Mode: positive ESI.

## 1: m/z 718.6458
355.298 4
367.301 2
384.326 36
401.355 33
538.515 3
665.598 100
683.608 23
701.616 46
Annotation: Ion C44H84N3O4+, likely [M+NH4]+ of C44H80N2O4; structure open. (p = 0.72). Elutes at 11.1 min.
Ranked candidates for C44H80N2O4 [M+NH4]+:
  CCCCCCC(O)CCCCCCCCCCC(=O)NCc1cccc(CNC(=O)CCCCCCCCCCC(O)CCCCCC)c1, p=30%
  CCCCCCC(O)CCCCCCCCCCC(=O)NCc1ccc(CNC(=O)CCCCCCCCCCC(O)CCCCCC)cc1, p=8%
  none of these, p=62%
Annotated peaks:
  401.355 = C26H45N2O+
  665.598 = C44H77N2O2+ (loss of 2 H2O + NH3)
  683.608 = C44H79N2O3+ (loss of H2O + NH3)
  701.616 = C44H81N2O4+ (loss of NH3)

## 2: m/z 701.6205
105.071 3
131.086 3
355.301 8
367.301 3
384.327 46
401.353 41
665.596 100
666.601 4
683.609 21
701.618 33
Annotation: Tentatively CCCCCCC(O)CCCCCCCCCCC(=O)NCc1cccc(CNC(=O)CCCCCCCCCCC(O)CCCCCC)c1 or a related isomer (C44H80N2O4, [M+H]+). Likely class: Fatty Acyls. (p = 0.55). Elutes at 11.1 min.
Ranked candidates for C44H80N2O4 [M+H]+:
  CCCCCCC(O)CCCCCCCCCCC(=O)NCc1cccc(CNC(=O)CCCCCCCCCCC(O)CCCCCC)c1, p=55%
  CCCCCCC(O)CCCCCCCCCCC(=O)NCc1ccc(CNC(=O)CCCCCCCCCCC(O)CCCCCC)cc1, p=5%
  none of these, p=40%
Annotated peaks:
  355.301 = C25H39O+
  384.327 = C26H42NO+
  401.353 = C26H45N2O+
  665.596 = C44H77N2O2+ (loss of 2 H2O)
  683.609 = C44H79N2O3+ (loss of H2O)
  701.618 = precursor

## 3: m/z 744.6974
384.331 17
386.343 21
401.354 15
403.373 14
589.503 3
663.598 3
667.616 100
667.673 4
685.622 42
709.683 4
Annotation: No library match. Candidate ion formulas, none certain: C47H90N3O3+, score 0.41. Mass differences fit C3H9N to 685.622. Elutes at 11.1 min.

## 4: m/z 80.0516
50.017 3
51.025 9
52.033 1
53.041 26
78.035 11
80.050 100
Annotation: The ion is C5H6N+. Elutes at 11.1 min.

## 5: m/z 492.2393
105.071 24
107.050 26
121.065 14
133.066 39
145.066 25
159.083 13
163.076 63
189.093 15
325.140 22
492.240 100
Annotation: Ion C29H34NO6+, likely [M+NH4]+ of C29H30O6; structure open. (p = 0.94). Elutes at 11.2 min.
Ranked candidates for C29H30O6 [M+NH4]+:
  c1ccc(OCC2CO2)c(Cc2cccc(Cc3ccccc3OCC3CO3)c2OCC2CO2)c1, p=9%
  CC(c1ccc(OCC2CO2)cc1)(c1ccc(OCC2CO2)cc1)c1ccc(OCC2CO2)cc1, p=6%
  c1cc(OCC2CO2)ccc1Cc1ccc(Cc2ccc(OCC3CO3)cc2)c(OCC2CO2)c1, p=4%
  none of these, p=81%
Annotated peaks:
  105.071 = C8H9+
  107.050 = C7H7O+
  121.065 = C8H9O+
  133.066 = C9H9O+
  145.066 = C10H9O+
  163.076 = C10H11O2+
  189.093 = C12H13O2+
  492.240 = precursor

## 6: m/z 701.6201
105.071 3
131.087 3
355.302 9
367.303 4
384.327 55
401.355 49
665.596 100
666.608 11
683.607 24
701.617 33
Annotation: Tentatively CCCCCCC(O)CCCCCCCCCCC(=O)NCc1cccc(CNC(=O)CCCCCCCCCCC(O)CCCCCC)c1 or a related isomer (C44H80N2O4, [M+H]+). (p = 0.55). Elutes at 11.2 min.
Ranked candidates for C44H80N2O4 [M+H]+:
  CCCCCCC(O)CCCCCCCCCCC(=O)NCc1cccc(CNC(=O)CCCCCCCCCCC(O)CCCCCC)c1, p=55%
  CCCCCCC(O)CCCCCCCCCCC(=O)NCc1ccc(CNC(=O)CCCCCCCCCCC(O)CCCCCC)cc1, p=5%
  none of these, p=40%
Annotated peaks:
  355.302 = C25H39O+
  384.327 = C26H42NO+
  401.355 = C26H45N2O+
  665.596 = C44H77N2O2+ (loss of 2 H2O)
  683.607 = C44H79N2O3+ (loss of H2O)
  701.617 = precursor

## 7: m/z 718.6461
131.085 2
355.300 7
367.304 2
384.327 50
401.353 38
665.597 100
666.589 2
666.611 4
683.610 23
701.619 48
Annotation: Ion C44H84N3O4+, likely [M+NH4]+ of C44H80N2O4; structure open. (p = 0.72). Elutes at 11.2 min.
Ranked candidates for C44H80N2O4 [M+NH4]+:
  CCCCCCC(O)CCCCCCCCCCC(=O)NCc1cccc(CNC(=O)CCCCCCCCCCC(O)CCCCCC)c1, p=30%
  CCCCCCC(O)CCCCCCCCCCC(=O)NCc1ccc(CNC(=O)CCCCCCCCCCC(O)CCCCCC)cc1, p=8%
  none of these, p=62%
Annotated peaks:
  355.300 = C25H39O+
  384.327 = C26H42NO+
  401.353 = C26H45N2O+
  665.597 = C44H77N2O2+ (loss of 2 H2O + NH3)
  683.610 = C44H79N2O3+ (loss of H2O + NH3)
  701.619 = C44H81N2O4+ (loss of NH3)

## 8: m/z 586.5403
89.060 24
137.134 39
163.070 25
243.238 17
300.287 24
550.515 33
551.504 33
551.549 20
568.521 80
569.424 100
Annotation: Best ion formula, uncertain: C35H72NO5+. Elutes at 11.2 min.

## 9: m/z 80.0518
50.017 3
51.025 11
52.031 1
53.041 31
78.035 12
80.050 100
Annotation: The ion is C5H6N+. Elutes at 11.2 min.

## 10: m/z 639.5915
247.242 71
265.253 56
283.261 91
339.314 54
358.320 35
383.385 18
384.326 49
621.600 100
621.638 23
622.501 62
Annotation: Best ion formula, uncertain: C40H79O5+. This scan alone may not settle the call. Elutes at 11.2 min.

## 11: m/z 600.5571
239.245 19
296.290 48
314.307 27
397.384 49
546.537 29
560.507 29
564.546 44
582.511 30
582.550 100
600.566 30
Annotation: Best ion formula, uncertain: C36H74NO5+. Elutes at 11.2 min.

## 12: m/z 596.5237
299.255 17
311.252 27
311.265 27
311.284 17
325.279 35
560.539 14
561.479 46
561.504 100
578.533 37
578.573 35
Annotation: Best ion formula, uncertain: C36H70NO5+. This scan alone may not settle the call. Elutes at 11.2 min.

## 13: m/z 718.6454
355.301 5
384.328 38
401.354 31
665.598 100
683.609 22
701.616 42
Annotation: Ion C44H84N3O4+, likely [M+NH4]+ of C44H80N2O4; structure open. (p = 0.72). Elutes at 11.3 min.
Ranked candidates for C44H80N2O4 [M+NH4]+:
  CCCCCCC(O)CCCCCCCCCCC(=O)NCc1cccc(CNC(=O)CCCCCCCCCCC(O)CCCCCC)c1, p=30%
  CCCCCCC(O)CCCCCCCCCCC(=O)NCc1ccc(CNC(=O)CCCCCCCCCCC(O)CCCCCC)cc1, p=8%
  none of these, p=62%
Annotated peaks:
  355.301 = C25H39O+
  384.328 = C26H42NO+
  401.354 = C26H45N2O+
  665.598 = C44H77N2O2+ (loss of 2 H2O + NH3)
  683.609 = C44H79N2O3+ (loss of H2O + NH3)
  701.616 = C44H81N2O4+ (loss of NH3)

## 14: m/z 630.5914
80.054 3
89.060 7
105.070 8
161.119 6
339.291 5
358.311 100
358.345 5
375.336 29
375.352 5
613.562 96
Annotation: Tentatively CCCCCCCCCCCCCCCC(=O)NCc1cccc(CNC(=O)CCCCCCCCCCCCCCC)c1 or a related isomer (C40H72N2O2, [M+NH4]+). (p = 0.68). Elutes at 11.3 min.
Ranked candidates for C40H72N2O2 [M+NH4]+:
  CCCCCCCCCCCCCCCC(=O)NCc1cccc(CNC(=O)CCCCCCCCCCCCCCC)c1, p=68%
  none of these, p=32%
Annotated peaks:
  105.070 = C8H9+
  358.311 = C24H40NO+
  375.336 = C24H43N2O+

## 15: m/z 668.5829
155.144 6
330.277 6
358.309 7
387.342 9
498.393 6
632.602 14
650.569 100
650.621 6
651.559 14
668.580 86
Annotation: Best ion formula, uncertain: C40H78NO6+. (p = 0.60). Elutes at 11.3 min.
Annotated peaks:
  155.144 = C10H19O+
  358.309 = C24H40NO+
  650.569 = C40H76NO5+ (loss of H2O)
  651.559 = C40H75O6+ (loss of NH3)
  668.580 = precursor

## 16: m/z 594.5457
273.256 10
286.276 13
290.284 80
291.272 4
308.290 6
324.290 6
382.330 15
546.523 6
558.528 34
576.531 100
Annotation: Likely the lipid Cer 37:2;O3 (C37H71NO4, [M+H]+). (p = 0.88). Elutes at 11.3 min.
Annotated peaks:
  273.256 = C20H33+
  286.276 = C17H36NO2+
  290.284 = C20H36N+
  324.290 = C20H38NO2+
  382.330 = C23H44NO3+
  546.523 = C36H68NO2+ (loss of CH4O2)
  558.528 = C37H68NO2+ (loss of 2 H2O)
  576.531 = C37H70NO3+ (loss of H2O)

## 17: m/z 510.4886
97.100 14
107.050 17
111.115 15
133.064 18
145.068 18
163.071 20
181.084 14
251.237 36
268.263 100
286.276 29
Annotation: Ion C32H64NO3+, likely [M+H]+ of C32H63NO3; structure open. (p = 0.75). Elutes at 11.3 min.
Annotated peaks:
  97.100 = C7H13+
  107.050 = C7H7O+
  133.064 = C9H9O+
  251.237 = C17H31O+
  268.263 = C17H34NO+
  286.276 = C17H36NO2+

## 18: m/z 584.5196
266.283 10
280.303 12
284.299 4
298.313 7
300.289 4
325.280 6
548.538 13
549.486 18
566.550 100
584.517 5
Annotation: The ion is C35H70NO5+. Some main peaks are unassigned, so the spectrum may be mixed. Elutes at 11.3 min.

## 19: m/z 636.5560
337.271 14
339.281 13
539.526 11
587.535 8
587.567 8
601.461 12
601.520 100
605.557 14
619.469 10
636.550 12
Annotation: Ion C39H74NO5+, likely [M+NH4]+ of C39H70O5; structure open. (p = 0.86). Elutes at 11.4 min.
Annotated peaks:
  601.520 = C39H69O4+ (loss of H2O + NH3)

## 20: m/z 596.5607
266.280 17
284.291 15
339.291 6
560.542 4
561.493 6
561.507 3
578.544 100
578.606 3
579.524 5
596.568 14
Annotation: Best ion formula, uncertain: C37H74NO4+. This scan alone may not settle the call. Elutes at 11.4 min.

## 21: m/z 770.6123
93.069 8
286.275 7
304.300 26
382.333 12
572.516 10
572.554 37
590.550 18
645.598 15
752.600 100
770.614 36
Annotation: Ion C44H84NO9+, likely [M+H]+ of C44H83NO9; structure open. This scan alone may not settle the call. (p = 0.88). Elutes at 11.4 min.
Annotated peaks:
  93.069 = C7H9+
  286.275 = C17H36NO2+
  304.300 = C21H38N+
  382.333 = C23H44NO3+
  590.550 = C38H72NO3+
  752.600 = C44H82NO8+ (loss of H2O)
  770.614 = precursor

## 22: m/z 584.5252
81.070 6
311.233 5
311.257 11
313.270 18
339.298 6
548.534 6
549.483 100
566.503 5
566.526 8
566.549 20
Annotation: The ion is C35H70NO5+. This scan alone may not settle the call. Elutes at 11.4 min.

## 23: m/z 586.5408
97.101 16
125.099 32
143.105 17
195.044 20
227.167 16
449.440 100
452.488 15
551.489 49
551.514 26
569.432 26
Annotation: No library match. Formula: undetermined. Fragments with one fitting formula: 97.101 C7H13+. Elutes at 11.4 min.

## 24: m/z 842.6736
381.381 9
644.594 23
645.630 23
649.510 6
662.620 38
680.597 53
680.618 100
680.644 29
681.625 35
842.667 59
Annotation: Likely the lipid HexCer 42:2;O4 (C48H91NO10, [M+H]+). (p = 0.71). Elutes at 11.4 min.
Annotated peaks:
  644.594 = C42H78NO3+
  645.630 = C47H81+
  662.620 = C46H80NO+
  680.597 = C45H78NO3+
  680.618 = C42H82NO5+
  681.625 = C46H81O3+
  842.667 = precursor

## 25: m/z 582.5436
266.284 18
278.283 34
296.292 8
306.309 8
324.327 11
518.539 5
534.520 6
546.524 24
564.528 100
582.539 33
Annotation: The ion is C36H72NO4+. Elutes at 11.4 min.

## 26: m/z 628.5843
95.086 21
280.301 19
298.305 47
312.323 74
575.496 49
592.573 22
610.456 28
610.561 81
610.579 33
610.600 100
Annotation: Best ion formula, uncertain: C38H78NO5+. This scan alone may not settle the call. Elutes at 11.5 min.

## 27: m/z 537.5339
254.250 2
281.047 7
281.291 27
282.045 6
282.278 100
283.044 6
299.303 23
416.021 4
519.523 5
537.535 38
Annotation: Likely N-[2-(hexadecanoylamino)ethyl]hexadecanamide, CCCCCCCCCCCCCCCC(=O)NCCNC(=O)CCCCCCCCCCCCCCC or a close isomer (C34H68N2O2, [M+H]+). (p = 0.71). Elutes at 11.5 min.
Ranked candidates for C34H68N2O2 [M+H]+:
  N-[2-(hexadecanoylamino)ethyl]hexadecanamide, CCCCCCCCCCCCCCCC(=O)NCCNC(=O)CCCCCCCCCCCCCCC, p=71%
  2-hexyl-N-[2-(2-hexyldecanoylamino)ethyl]decanamide, CCCCCCCCC(CCCCCC)C(=O)NCCNC(=O)C(CCCCCC)CCCCCCCC, p=4%
  none of these, p=25%
Annotated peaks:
  282.278 = C18H36NO+
  519.523 = C34H67N2O+ (loss of H2O)
  537.535 = precursor

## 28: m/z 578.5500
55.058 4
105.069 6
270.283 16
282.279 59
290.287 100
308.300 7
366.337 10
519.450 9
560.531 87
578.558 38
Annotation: Ion C37H72NO3+, likely [M+H]+ of C37H71NO3; structure open. This scan alone may not settle the call. (p = 0.89). Elutes at 11.5 min.
Annotated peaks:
  105.069 = C8H9+
  282.279 = C18H36NO+
  290.287 = C20H36N+
  366.337 = C23H44NO2+
  578.558 = precursor

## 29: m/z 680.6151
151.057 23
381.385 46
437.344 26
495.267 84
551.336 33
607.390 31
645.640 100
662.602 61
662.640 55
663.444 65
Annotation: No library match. Formula: undetermined. Mass differences fit H2O to 662.602. Elutes at 11.5 min.

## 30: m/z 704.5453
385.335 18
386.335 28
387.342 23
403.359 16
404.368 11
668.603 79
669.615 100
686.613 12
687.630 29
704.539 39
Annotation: Best ion formula, uncertain: C40H75NNaO7+. Another ion of the same compound would help confirm this. Elutes at 11.6 min.

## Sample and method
Source given for the study: unidentified soil organisms
Instrument: TripleTOF 5600
This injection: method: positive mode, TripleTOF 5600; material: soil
Dataset: Nitrogen deposition soil samples
Repository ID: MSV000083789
